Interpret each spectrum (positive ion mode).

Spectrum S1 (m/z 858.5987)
strong (>30%): 184.0736 [C5H15NO4P+]
medium (5-30%): 91.3745
weak (<5%): 458.1502 92.7312 322.0403 112.5662 101.3976
Which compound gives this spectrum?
C50H85NO8P+; most likely C50H84NO8P as [M+H]+. No structure assigned.

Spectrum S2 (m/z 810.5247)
strong (>30%): 184.0734
medium (5-30%): 185.0770 186.0779 207.9987 [C3H8NNaO6P+]
weak (<5%): 86.0966
Identity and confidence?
Tentative composition C42H78NNaO10P+. Likely class: Glycerophospholipids. This ion alone may not settle the call.

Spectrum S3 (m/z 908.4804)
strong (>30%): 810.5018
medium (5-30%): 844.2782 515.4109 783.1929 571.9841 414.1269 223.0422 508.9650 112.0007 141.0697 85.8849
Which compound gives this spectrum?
Precursor loses H3PO4 to 810.5018. Small ions: 141.0697 C11H9+.

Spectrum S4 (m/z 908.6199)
strong (>30%): 631.5665 [C41H75O4+]
weak (<5%): 773.0729 504.7206 110.1786 67.2781 80.4302 75.7820
What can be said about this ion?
Tentative composition C47H91NO13P+. This ion alone may not settle the call.

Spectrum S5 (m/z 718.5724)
strong (>30%): 577.5193 [C37H69O4+] 184.0734 [C5H15NO4P+]
weak (<5%): 578.5227 95.0857 [C7H11+] 265.2525 [C18H33O+] 239.2368 109.1012 81.0699 97.1013 83.0856 71.0856 57.0703
Annotation?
Tentative composition C40H81NO7P+. A better scan would help confirm this.

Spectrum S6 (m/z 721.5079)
strong (>30%): 184.0735 [C5H15NO4P+]
medium (5-30%): 59.0608 [C2H7N2+] 185.0771
Identity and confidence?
Tentative composition C44H70N2O4P+. This ion alone may not settle the call.

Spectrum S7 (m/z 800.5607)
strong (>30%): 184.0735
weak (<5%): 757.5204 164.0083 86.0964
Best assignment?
Tentative composition C45H80NNaO7P+. This ion alone may not settle the call.

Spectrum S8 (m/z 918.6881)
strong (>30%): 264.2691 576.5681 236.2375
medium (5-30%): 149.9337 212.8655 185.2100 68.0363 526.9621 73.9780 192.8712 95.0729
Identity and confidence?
Lipid Hex2Cer 38:1;O2 (C50H95NO13, [M+H]+); chains and positions are not fixed.

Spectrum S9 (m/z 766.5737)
strong (>30%): 363.2888 [C23H39O3+] 404.2921 [C21H43NO4P+] 578.6536
medium (5-30%): 316.2059 [C23H26N+] 164.1715 713.4031 493.5473 73.9608
Identity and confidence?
Tentative composition C44H81NO7P+.

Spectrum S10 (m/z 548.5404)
strong (>30%): 264.2688 [C18H34N+]
medium (5-30%): 282.2797 [C18H36NO+] 252.2688 [C17H34N+] 548.5397 [C36H70NO2+ (precursor)]
weak (<5%): 530.5295
Identity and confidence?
Probably Cer 36:1;O2, C36H71NO3, as [M+H-H2O]+.

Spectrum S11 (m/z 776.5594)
strong (>30%): 184.0734
medium (5-30%): 733.5126 [C41H75NaO7P+ loss of C2H5N]
weak (<5%): 164.0083 120.9661
Best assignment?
Tentative composition C43H80NNaO7P+. This ion alone may not settle the call.

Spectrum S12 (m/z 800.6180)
strong (>30%): 659.5967 [C43H79O4+] 184.0735 [C5H15NO4P+]
weak (<5%): 660.5992 59.0496 578.7952 83.0854 97.1015 197.8054 127.0707 64.0311
Annotation?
Tentative composition C45H87NO8P+. Likely class: Glycerophospholipids.

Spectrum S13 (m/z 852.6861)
strong (>30%): 184.0734 [C5H15NO4P+] 852.6923 [C50H95NO7P+ (precursor)]
weak (<5%): 711.6275 [C47H83O4+] 304.3142
What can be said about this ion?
Probably PC O-42:4, C50H94NO7P, as [M+H]+.

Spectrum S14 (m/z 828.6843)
strong (>30%): 184.0734 [C5H15NO4P+]
weak (<5%): 385.1876 226.1945 144.0689
Annotation?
C48H95NO7P+; most likely C48H94NO7P as [M+H]+. No structure assigned. Likely class: Glycerophospholipids.

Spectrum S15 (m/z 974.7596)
strong (>30%): 184.0734 [C5H15NO4P+]
weak (<5%): 480.8496 515.3771 827.2272 420.9854 426.7224 191.9667 152.1627 112.8533
What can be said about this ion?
C58H105NO8P+; most likely C58H104NO8P as [M+H]+. No structure assigned. Likely class: Glycerophospholipids.

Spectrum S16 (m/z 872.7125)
strong (>30%): 184.0733 [C5H15NO4P+]
weak (<5%): 872.6995
Identity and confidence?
Probably PC 42:1, C50H98NO8P, as [M+H]+. A better scan would help confirm this.

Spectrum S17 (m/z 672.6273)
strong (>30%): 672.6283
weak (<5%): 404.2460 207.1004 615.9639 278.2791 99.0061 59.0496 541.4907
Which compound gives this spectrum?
Ion formula C42H83NNaO3+; adduct and structure open. This ion alone may not settle the call.

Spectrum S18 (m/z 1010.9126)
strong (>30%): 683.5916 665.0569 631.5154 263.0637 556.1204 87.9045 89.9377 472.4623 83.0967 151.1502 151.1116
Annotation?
Tentative composition C65H120NO6+. Much of the strong signal is not assigned to this ion.

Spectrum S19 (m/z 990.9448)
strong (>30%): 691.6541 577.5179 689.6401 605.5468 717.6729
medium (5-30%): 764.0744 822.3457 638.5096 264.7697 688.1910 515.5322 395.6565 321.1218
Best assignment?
Tentative composition C63H124NO6+. The call may need more than this one scan.

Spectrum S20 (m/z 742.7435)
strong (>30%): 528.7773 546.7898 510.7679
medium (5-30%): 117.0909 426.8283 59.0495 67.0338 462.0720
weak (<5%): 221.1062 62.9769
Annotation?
Small ions: 117.0909 C6H13O2+, 59.0495 C3H7O+.

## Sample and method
Species: Homo sapiens
Acquired on: Thermo Q Exactive Orbitrap
Sample: material: LNCaP AI cells; strain: LNCaP AI; extract: butanol-methanol (1:1); method: positive polarity, reversed-phase C18; chromatography: Reversed phase; Acquity CSH C18 (100 x 2.1mm, 1.7um)
Data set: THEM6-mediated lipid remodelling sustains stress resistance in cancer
